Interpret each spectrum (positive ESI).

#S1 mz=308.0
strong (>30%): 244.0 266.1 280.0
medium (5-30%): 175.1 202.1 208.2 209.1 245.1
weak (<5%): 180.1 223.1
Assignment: Likely inorganic or metal-containing ion. This scan alone may not settle the call. tR 3.5 min. Collision energy 35.

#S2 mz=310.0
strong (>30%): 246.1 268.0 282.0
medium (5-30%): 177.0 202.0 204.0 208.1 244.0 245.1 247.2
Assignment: Likely inorganic or metal-containing ion. This scan alone may not settle the call. tR 3.5 min. Collision energy 35.

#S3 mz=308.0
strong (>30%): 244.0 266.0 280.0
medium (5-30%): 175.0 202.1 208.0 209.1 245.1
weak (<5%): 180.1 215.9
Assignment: Likely inorganic or metal-containing ion. This scan alone may not settle the call. tR 3.5 min. Collision energy 35.

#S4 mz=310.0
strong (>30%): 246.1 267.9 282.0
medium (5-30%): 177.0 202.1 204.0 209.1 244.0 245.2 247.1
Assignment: Likely inorganic or metal-containing ion. This scan alone may not settle the call. tR 3.5 min. Collision energy 35.

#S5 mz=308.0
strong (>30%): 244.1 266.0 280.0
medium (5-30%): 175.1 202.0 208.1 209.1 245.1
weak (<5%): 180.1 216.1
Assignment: Likely inorganic or metal-containing ion. This scan alone may not settle the call. tR 3.5 min. Collision energy 35.

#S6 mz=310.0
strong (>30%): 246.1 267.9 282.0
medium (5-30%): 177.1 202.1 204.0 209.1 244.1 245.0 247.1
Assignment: Likely inorganic or metal-containing ion. This scan alone may not settle the call. tR 3.5 min. Collision energy 35.

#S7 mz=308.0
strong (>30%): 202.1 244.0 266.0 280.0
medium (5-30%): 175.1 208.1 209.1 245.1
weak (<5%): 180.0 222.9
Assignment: Likely inorganic or metal-containing ion. This scan alone may not settle the call. tR 3.6 min. Collision energy 35.

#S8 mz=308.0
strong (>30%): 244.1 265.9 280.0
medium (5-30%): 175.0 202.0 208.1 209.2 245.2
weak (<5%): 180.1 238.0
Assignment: Likely inorganic or metal-containing ion. tR 3.6 min. Collision energy 35.

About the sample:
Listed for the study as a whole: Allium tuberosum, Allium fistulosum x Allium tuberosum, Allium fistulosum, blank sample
Instrument: LTQ-FT (Thermo Fisher Scientific)
Sample metadata: tissue: leaf; cultivar: Kinumidori; organism: Allium tuberosum
Data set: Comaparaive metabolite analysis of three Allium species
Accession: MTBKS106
